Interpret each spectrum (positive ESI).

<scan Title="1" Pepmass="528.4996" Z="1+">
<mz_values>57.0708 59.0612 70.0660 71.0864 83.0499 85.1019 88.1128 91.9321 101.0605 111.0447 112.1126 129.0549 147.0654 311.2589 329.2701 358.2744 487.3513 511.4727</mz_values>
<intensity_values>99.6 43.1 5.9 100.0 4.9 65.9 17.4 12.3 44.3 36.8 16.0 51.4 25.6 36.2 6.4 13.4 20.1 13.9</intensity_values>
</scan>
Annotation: Likely formula C32H62O4 ([M+NH4]+, ion C32H66NO4+). Estimated probability 0.88. RT 1.8 min.
Fragment ions: 57.0708 C4H9+; 71.0864 C5H11+; 83.0499 C5H7O+; 85.1019 C6H13+; 101.0605 C5H9O2+; 111.0447 C6H7O2+; 129.0549 C6H9O3+; 147.0654 C6H11O4+; 329.2701 C19H37O4+; 511.4727 C32H63O4+
Structure candidates for C32H62O4 [M+NH4]+, most likely first: 16% bis(11-methyldodecyl) hexanedioate, CC(C)CCCCCCCCCCOC(=O)CCCCC(=O)OCCCCCCCCCCC(C)C; 12% ditridecyl hexanedioate, CCCCCCCCCCCCCOC(=O)CCCCC(=O)OCCCCCCCCCCCCC; 72% other

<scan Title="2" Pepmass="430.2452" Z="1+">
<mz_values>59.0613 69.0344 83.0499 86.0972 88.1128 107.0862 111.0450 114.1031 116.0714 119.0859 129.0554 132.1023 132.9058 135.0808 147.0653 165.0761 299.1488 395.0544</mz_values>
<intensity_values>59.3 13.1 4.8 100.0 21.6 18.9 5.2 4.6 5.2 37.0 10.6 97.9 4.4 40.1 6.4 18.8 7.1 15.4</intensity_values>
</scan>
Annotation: [M+H]+ of C21H35NO8; best candidate, uncertain: COC(=O)CCC(=O)OCCN1C(C)(C)CC(OC(=O)CCC(=O)OC)CC1(C)C. This scan alone may not settle the call. Estimated probability 0.56. RT 1.8 min.
Fragment ions: 69.0344 C4H5O+; 83.0499 C5H7O+; 86.0972 C5H12N+; 88.1128 C5H14N+; 107.0862 C8H11+; 111.0450 C6H7O2+; 116.0714 C5H10NO2+; 119.0859 C9H11+; 129.0554 C6H9O3+; 132.1023 C6H14NO2+; 135.0808 C9H11O+; 147.0653 C6H11O4+; 165.0761 C6H13O5+; 299.1488 C15H23O6+
Structure candidates for C21H35NO8 [M+H]+, most likely first: 56% COC(=O)CCC(=O)OCCN1C(C)(C)CC(OC(=O)CCC(=O)OC)CC1(C)C; 44% other

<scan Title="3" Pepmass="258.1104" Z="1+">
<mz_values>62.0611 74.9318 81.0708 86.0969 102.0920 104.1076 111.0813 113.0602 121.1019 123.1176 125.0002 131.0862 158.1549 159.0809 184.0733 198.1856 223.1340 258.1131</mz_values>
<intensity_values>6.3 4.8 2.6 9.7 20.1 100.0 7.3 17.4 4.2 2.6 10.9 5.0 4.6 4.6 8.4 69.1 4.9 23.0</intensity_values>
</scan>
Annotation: Best ion formula, uncertain: C8H21NO6P+. Estimated probability 0.88. RT 1.8 min.
Fragment ions: 62.0611 C2H8NO+; 86.0969 C5H12N+; 102.0920 C5H12NO+; 104.1076 C5H14NO+; 111.0813 C7H11O+; 113.0602 C6H9O2+; 125.0002 C2H6O4P+; 184.0733 C5H15NO4P+; 258.1131 C8H21NO6P+ (precursor)

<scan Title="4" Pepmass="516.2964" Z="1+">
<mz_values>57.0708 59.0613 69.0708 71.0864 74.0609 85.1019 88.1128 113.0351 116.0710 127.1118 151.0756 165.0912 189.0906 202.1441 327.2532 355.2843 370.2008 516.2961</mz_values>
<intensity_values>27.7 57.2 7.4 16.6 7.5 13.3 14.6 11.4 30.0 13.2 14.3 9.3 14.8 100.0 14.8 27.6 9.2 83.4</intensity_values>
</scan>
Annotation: [M]+ of C29H42NO7; best candidate, uncertain: COc1ccc(CC2c3cc(OC)c(OC)cc3CC[N+]2(C)CCC(=O)OCCCCCO)cc1OC. Estimated probability 0.62. RT 1.8 min.
Fragment ions: 57.0708 C4H9+; 69.0708 C5H9+; 71.0864 C5H11+; 74.0609 C3H8NO+; 85.1019 C6H13+; 88.1128 C5H14N+; 116.0710 C5H10NO2+; 127.1118 C8H15O+; 151.0756 C9H11O2+; 165.0912 C10H13O2+; 189.0906 C12H13O2+; 202.1441 C10H20NO3+; 327.2532 C19H35O4+; 516.2961 C29H42NO7+ (precursor)
Structure candidates for C29H42NO7 [M]+, most likely first: 62% COc1ccc(CC2c3cc(OC)c(OC)cc3CC[N+]2(C)CCC(=O)OCCCCCO)cc1OC; 38% other

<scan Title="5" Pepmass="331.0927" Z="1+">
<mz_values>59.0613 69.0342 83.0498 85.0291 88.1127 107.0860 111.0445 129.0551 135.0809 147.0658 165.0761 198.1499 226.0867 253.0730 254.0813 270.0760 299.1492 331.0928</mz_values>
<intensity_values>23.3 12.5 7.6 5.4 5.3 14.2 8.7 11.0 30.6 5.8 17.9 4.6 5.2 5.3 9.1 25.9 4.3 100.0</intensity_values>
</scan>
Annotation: [M+H]+ of C16H14N2O6; best candidate, uncertain: COC(=O)c1c(C)nc(C)c(C(=O)O)c1-c1ccccc1[N+](=O)[O-]. This scan alone may not settle the call. Estimated probability 0.68. RT 1.8 min.
Fragment ions: 59.0613 C2H7N2+; 69.0342 C4H5O+; 83.0498 C5H7O+; 85.0291 C4H5O2+; 107.0860 C8H11+; 111.0445 C6H7O2+; 129.0551 C6H9O3+; 135.0809 C9H11O+; 226.0867 C14H12NO2+; 253.0730 C12H13O6+; 254.0813 C15H12NO3+; 270.0760 C15H12NO4+; 331.0928 C16H15N2O6+ (precursor)
Structure candidates for C16H14N2O6 [M+H]+, most likely first: 68% COC(=O)c1c(C)nc(C)c(C(=O)O)c1-c1ccccc1[N+](=O)[O-]; 32% other

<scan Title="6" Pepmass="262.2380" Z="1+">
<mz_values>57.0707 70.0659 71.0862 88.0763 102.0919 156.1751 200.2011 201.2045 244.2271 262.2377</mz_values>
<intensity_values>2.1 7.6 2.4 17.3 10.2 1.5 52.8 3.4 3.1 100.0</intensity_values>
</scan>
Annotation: [M+H]+ of C14H31NO3, probably 2-[2-(2-hydroxyethoxy)ethyl-octylamino]ethanol, CCCCCCCCN(CCO)CCOCCO. Estimated probability 0.70. RT 1.8 min.
Fragment ions: 57.0707 C4H9+; 70.0659 C4H8N+; 71.0862 C5H11+; 88.0763 C4H10NO+; 102.0919 C5H12NO+; 200.2011 C12H26NO+; 244.2271 C14H30NO2+; 262.2377 C14H32NO3+ (precursor)
Structure candidates for C14H31NO3 [M+H]+, most likely first: 70% 2-[2-(2-hydroxyethoxy)ethyl-octylamino]ethanol, CCCCCCCCN(CCO)CCOCCO; 30% other

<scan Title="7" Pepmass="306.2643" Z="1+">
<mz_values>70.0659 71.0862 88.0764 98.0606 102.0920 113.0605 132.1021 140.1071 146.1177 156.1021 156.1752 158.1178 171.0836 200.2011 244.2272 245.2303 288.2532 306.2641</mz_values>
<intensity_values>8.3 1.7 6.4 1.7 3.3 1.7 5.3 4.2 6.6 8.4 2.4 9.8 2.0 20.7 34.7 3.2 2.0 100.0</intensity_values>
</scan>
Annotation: Tentatively 2-[2-[2-(2-hydroxyethoxy)ethyl-octylamino]ethoxy]ethanol, CCCCCCCCN(CCOCCO)CCOCCO or a related isomer (C16H35NO4, [M+H]+). Estimated probability 0.51. RT 1.8 min.
Fragment ions: 70.0659 C4H8N+; 71.0862 C5H11+; 88.0764 C4H10NO+; 98.0606 C5H8NO+; 102.0920 C5H12NO+; 113.0605 C6H9O2+; 132.1021 C6H14NO2+; 140.1071 C8H14NO+; 146.1177 C7H16NO2+; 156.1021 C8H14NO2+; 156.1752 C10H22N+; 158.1178 C8H16NO2+; 200.2011 C12H26NO+; 244.2272 C14H30NO2+; 288.2532 C16H34NO3+; 306.2641 C16H36NO4+ (precursor)
Structure candidates for C16H35NO4 [M+H]+, most likely first: 39% 2-[2-[2-(2-hydroxyethoxy)ethyl-octylamino]ethoxy]ethanol, CCCCCCCCN(CCOCCO)CCOCCO; 4% OCCCCCCCCCCN(CCO)CCOCCO (in silico); 57% other

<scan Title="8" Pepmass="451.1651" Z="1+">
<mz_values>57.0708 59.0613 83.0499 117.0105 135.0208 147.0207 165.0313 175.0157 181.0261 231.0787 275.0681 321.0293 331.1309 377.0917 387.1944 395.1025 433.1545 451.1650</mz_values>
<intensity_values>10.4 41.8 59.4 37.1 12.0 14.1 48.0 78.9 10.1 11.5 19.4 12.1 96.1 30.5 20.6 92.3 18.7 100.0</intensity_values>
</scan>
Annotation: Best ion formula, uncertain: C19H33O8P2+. Estimated probability 0.61. RT 1.8 min.
Fragment ions: 57.0708 C4H9+; 83.0499 C5H7O+; 135.0208 C4H8O3P+; 147.0207 C5H8O3P+; 165.0313 C5H10O4P+; 175.0157 C6H8O4P+; 181.0261 C5H10O5P+; 231.0787 C10H16O4P+; 321.0293 C11H15O7P2+; 377.0917 C15H23O7P2+; 395.1025 C15H25O8P2+; 433.1545 C19H31O7P2+; 451.1650 C19H33O8P2+ (precursor)

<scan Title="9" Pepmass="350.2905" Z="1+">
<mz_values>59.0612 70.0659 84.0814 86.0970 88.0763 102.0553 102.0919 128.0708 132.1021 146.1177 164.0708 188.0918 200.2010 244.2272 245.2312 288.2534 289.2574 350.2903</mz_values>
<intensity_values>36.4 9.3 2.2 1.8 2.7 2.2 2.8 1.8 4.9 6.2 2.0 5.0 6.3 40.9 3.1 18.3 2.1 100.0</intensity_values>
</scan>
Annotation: Likely formula C18H39NO5 ([M+H]+, ion C18H40NO5+). Estimated probability 0.72. RT 1.8 min.
Fragment ions: 70.0659 C4H8N+; 84.0814 C5H10N+; 86.0970 C5H12N+; 88.0763 C4H10NO+; 102.0553 C4H8NO2+; 102.0919 C5H12NO+; 128.0708 C6H10NO2+; 132.1021 C6H14NO2+; 146.1177 C7H16NO2+; 200.2010 C12H26NO+; 244.2272 C14H30NO2+; 288.2534 C16H34NO3+; 350.2903 C18H40NO5+ (precursor)
Structure candidates for C18H39NO5 [M+H]+, most likely first: 12% CCCCCCCCN(CCOCCO)CCOCCOCCO (in silico); 6% CCCCCCCCN(CCO)CCOCCOCCOCCO; 82% other

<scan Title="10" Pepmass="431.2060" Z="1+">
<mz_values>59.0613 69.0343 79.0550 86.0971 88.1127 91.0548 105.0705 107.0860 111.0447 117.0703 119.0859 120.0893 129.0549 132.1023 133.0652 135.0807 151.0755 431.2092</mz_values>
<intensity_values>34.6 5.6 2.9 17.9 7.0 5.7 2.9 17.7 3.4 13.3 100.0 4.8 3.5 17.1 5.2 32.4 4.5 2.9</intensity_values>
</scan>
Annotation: By mass alone: 119.0859 C9H11+, 117.0703 C9H9+, 107.0860 C8H11+, 91.0548 C7H7+, 88.1127 C5H14N+, 86.0971 C5H12N+, 59.0613 C2H7N2+. RT 1.8 min.

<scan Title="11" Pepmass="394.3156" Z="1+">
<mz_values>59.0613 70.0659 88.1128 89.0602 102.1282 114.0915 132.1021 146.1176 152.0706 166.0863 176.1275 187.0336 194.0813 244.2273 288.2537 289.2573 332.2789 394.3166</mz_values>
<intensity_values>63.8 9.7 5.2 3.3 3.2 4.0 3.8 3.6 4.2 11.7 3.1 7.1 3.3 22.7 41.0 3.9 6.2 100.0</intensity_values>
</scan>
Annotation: Likely formula C20H43NO6 ([M+H]+, ion C20H44NO6+). Estimated probability 0.80. RT 1.8 min.
Fragment ions: 70.0659 C4H8N+; 88.1128 C5H14N+; 89.0602 C4H9O2+; 102.1282 C6H16N+; 114.0915 C6H12NO+; 132.1021 C6H14NO2+; 146.1176 C7H16NO2+; 152.0706 C8H10NO2+; 166.0863 C9H12NO2+; 176.1275 C8H18NO3+; 244.2273 C14H30NO2+; 288.2537 C16H34NO3+; 332.2789 C18H38NO4+; 394.3166 C20H44NO6+ (precursor)
Structure candidates for C20H43NO6 [M+H]+, most likely first: 15% CCCCCCCCN(CCOCCOCCO)CCOCCOCCO (in silico); 4% CCCCCCCCN(CCOCCO)CCOCCOCCOCCO (in silico); 81% other

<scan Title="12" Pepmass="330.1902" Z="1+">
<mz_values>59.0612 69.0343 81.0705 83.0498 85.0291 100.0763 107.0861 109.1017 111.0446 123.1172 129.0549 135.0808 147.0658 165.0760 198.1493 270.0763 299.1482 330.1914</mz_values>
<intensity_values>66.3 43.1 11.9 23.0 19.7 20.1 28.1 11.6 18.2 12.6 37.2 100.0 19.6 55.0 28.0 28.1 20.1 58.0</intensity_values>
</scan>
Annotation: Best ion formula, uncertain: C16H28NO6+. Estimated probability 0.50. RT 1.8 min.
Fragment ions: 69.0343 C4H5O+; 81.0705 C6H9+; 83.0498 C5H7O+; 85.0291 C4H5O2+; 100.0763 C5H10NO+; 107.0861 C8H11+; 109.1017 C8H13+; 111.0446 C6H7O2+; 123.1172 C9H15+; 129.0549 C6H9O3+; 135.0808 C9H11O+; 147.0658 C6H11O4+; 165.0760 C6H13O5+; 198.1493 C11H20NO2+; 299.1482 C15H23O6+; 330.1914 C16H28NO6+ (precursor)

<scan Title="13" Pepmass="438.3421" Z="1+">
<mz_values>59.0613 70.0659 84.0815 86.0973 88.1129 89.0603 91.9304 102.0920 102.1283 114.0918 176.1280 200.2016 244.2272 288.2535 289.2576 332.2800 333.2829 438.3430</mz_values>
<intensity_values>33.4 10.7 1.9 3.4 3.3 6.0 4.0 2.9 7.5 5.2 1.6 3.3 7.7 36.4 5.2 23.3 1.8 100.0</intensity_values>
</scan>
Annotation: Likely formula C22H47NO7 ([M+H]+, ion C22H48NO7+). Estimated probability 0.75. RT 1.8 min.
Fragment ions: 70.0659 C4H8N+; 84.0815 C5H10N+; 86.0973 C5H12N+; 88.1129 C5H14N+; 89.0603 C4H9O2+; 102.0920 C5H12NO+; 102.1283 C6H16N+; 114.0918 C6H12NO+; 176.1280 C8H18NO3+; 200.2016 C12H26NO+; 244.2272 C14H30NO2+; 288.2535 C16H34NO3+; 332.2800 C18H38NO4+; 438.3430 C22H48NO7+ (precursor)
Structure candidates for C22H47NO7 [M+H]+, most likely first: 19% CCCCCCCCN(CCOCCOCCO)CCOCCOCCOCCO (in silico); 81% other

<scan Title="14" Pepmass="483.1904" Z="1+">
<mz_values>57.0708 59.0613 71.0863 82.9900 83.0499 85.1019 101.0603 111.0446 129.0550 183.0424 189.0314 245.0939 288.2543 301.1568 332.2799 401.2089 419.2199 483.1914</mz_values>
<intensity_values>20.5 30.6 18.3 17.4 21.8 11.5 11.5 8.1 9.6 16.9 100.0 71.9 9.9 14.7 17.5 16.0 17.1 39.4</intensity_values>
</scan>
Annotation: Likely metal adduct ion. Estimated probability 0.58. RT 1.8 min.

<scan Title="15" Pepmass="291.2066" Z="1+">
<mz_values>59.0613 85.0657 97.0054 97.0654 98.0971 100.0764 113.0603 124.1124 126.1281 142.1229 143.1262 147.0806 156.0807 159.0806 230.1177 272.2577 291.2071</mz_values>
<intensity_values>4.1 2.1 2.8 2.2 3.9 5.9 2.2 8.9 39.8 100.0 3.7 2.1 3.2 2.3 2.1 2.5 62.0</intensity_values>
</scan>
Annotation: Likely formula C17H26N2O2 ([M+H]+, ion C17H27N2O2+). Estimated probability 0.85. RT 1.8 min.
Fragment ions: 59.0613 C2H7N2+; 100.0764 C5H10NO+; 124.1124 C8H14N+; 126.1281 C8H16N+; 142.1229 C8H16NO+; 291.2071 C17H27N2O2+ (precursor)
Structure candidates for C17H26N2O2 [M+H]+, most likely first: 9% 3-Hydroxy Ropivacaine, CCCN1CCCCC1C(=O)Nc1c(C)ccc(O)c1C; 4% CCC[N+]1([O-])CCCCC1C(=O)Nc1c(C)cccc1C (in silico); 87% other

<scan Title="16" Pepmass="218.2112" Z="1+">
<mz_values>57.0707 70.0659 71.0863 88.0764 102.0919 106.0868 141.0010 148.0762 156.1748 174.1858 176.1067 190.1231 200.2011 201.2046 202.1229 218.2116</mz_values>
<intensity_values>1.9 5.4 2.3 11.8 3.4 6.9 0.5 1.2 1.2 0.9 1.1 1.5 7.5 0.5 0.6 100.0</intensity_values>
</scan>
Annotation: [M+H]+ of C12H27NO2; best candidate, uncertain: 2-[2-hydroxyethyl(octyl)amino]ethanol, CCCCCCCCN(CCO)CCO. Estimated probability 0.59. RT 1.8 min.
Fragment ions: 57.0707 C4H9+; 70.0659 C4H8N+; 71.0863 C5H11+; 88.0764 C4H10NO+; 102.0919 C5H12NO+; 106.0868 C4H12NO2+; 156.1748 C10H22N+; 174.1858 C10H24NO+; 200.2011 C12H26NO+; 218.2116 C12H28NO2+ (precursor)
Structure candidates, most likely first: 59% 2-[2-hydroxyethyl(octyl)amino]ethanol, CCCCCCCCN(CCO)CCO as [M+H]+; 7% Dodecanoic acid, CCCCCCCCCCCC(=O)O as [M+NH4]+; 34% other

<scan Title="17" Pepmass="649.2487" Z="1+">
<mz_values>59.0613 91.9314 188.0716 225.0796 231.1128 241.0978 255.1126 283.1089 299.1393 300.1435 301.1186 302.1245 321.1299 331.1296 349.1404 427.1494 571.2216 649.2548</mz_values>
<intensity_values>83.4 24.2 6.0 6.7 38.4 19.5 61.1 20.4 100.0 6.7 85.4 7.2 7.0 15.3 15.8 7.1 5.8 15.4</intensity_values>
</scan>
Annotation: Best ion formula, uncertain: C33H37N4O10+. Estimated probability 0.59. RT 1.8 min.
Fragment ions: 59.0613 C2H7N2+; 188.0716 C11H10NO2+; 231.1128 C13H15N2O2+; 241.0978 C14H13N2O2+; 255.1126 C15H15N2O2+; 283.1089 C16H15N2O3+; 299.1393 C17H19N2O3+; 301.1186 C16H17N2O4+; 331.1296 C17H19N2O5+; 349.1404 C17H21N2O6+; 571.2216 C31H31N4O7+; 649.2548 C33H37N4O10+ (precursor)

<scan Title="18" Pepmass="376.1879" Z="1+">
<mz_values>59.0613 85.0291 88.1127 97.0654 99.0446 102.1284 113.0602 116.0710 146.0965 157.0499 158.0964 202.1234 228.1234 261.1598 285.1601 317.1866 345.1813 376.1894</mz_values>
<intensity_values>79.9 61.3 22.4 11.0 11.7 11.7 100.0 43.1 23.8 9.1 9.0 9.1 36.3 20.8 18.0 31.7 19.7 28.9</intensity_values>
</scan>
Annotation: By mass alone: 116.0710 C5H10NO2+, 102.1284 C6H16N+, 88.1127 C5H14N+, 85.0291 C4H5O2+, 59.0613 C2H7N2+. Tentative formulas, best first: C19H26N3O5+, score 0.12. RT 1.8 min.

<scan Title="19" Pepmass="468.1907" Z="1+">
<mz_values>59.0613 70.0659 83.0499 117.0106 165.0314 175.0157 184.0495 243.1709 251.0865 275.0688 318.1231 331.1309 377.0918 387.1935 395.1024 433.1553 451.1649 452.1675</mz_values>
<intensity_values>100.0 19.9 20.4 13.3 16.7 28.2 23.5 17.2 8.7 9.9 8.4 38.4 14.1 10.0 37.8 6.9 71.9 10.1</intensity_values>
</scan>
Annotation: Losses from the precursor: NH3 to 451.1649. By mass alone: 70.0659 C4H8N+, 59.0613 C2H7N2+. Tentative formulas, best first: C21H31N3O7P+, score 0.29; C20H30N5O6S+, score 0.16; C23H27ClN7O2+, score 0.08. RT 1.9 min.

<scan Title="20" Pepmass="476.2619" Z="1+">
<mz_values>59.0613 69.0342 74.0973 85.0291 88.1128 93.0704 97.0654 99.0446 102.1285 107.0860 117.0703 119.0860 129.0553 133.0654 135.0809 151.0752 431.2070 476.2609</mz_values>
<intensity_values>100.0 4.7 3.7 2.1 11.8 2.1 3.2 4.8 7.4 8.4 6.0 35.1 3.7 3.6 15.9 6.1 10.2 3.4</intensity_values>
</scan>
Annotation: Losses from the precursor: C2H7N to 431.2070. By mass alone: 119.0860 C9H11+, 117.0703 C9H9+, 107.0860 C8H11+, 102.1285 C6H16N+, 88.1128 C5H14N+, 59.0613 C2H7N2+. RT 1.9 min.

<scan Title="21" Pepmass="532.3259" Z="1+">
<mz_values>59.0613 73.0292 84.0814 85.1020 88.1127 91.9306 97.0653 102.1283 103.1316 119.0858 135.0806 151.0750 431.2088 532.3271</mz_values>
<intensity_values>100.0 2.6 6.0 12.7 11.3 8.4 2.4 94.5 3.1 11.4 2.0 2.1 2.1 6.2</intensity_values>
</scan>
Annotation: By mass alone: 119.0858 C9H11+, 102.1283 C6H16N+, 88.1127 C5H14N+, 85.1020 C6H13+, 84.0814 C5H10N+, 59.0613 C2H7N2+. RT 1.9 min.

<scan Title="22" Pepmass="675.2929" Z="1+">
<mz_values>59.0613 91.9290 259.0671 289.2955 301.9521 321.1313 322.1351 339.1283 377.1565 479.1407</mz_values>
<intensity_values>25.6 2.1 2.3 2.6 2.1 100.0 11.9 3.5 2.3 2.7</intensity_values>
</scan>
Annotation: Best ion formula, uncertain: C38H39N6O6+. This ion alone may not settle the call. Estimated probability 0.51. RT 1.9 min.
Fragment ions: 59.0613 C2H7N2+

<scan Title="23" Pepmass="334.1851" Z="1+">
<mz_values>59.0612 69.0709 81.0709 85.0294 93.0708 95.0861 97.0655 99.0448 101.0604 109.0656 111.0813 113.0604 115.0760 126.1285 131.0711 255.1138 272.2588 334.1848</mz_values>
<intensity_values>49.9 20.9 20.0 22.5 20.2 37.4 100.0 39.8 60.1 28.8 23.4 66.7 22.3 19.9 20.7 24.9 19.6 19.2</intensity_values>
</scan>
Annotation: Likely formula C15H24O7 ([M+NH4]+, ion C15H28NO7+). This scan alone may not settle the call. Estimated probability 0.85. RT 1.9 min.
Fragment ions: 69.0709 C5H9+; 81.0709 C6H9+; 85.0294 C4H5O2+; 93.0708 C7H9+; 95.0861 C7H11+; 97.0655 C6H9O+; 99.0448 C5H7O2+; 101.0604 C5H9O2+; 109.0656 C7H9O+; 111.0813 C7H11O+; 113.0604 C6H9O2+; 115.0760 C6H11O2+; 131.0711 C6H11O3+; 334.1848 C15H28NO7+ (precursor)

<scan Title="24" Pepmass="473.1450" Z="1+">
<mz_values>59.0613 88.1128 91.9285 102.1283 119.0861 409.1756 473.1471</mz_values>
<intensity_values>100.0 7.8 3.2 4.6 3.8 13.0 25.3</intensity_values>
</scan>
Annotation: By mass alone: 88.1128 C5H14N+, 59.0613 C2H7N2+. RT 1.9 min.

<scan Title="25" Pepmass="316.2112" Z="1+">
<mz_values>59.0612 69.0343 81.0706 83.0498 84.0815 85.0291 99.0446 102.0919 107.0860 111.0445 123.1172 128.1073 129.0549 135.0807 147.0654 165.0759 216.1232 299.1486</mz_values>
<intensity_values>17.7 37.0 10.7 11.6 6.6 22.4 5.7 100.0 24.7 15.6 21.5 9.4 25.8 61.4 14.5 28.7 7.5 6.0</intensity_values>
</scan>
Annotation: Best ion formula, uncertain: C16H30NO5+. Estimated probability 0.59. RT 1.9 min.
Fragment ions: 69.0343 C4H5O+; 81.0706 C6H9+; 83.0498 C5H7O+; 84.0815 C5H10N+; 85.0291 C4H5O2+; 99.0446 C5H7O2+; 102.0919 C5H12NO+; 107.0860 C8H11+; 111.0445 C6H7O2+; 123.1172 C9H15+; 128.1073 C7H14NO+; 129.0549 C6H9O3+; 135.0807 C9H11O+; 147.0654 C6H11O4+; 165.0759 C6H13O5+; 216.1232 C10H18NO4+
Structure candidates for C16H29NO5 [M+H]+, most likely first: 26% COC(=O)CCC(=O)OCCN1C(C)(C)CC(O)CC1(C)C; 74% other

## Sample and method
Species: Homo sapiens
Instrument: Q-Exactive
Preparation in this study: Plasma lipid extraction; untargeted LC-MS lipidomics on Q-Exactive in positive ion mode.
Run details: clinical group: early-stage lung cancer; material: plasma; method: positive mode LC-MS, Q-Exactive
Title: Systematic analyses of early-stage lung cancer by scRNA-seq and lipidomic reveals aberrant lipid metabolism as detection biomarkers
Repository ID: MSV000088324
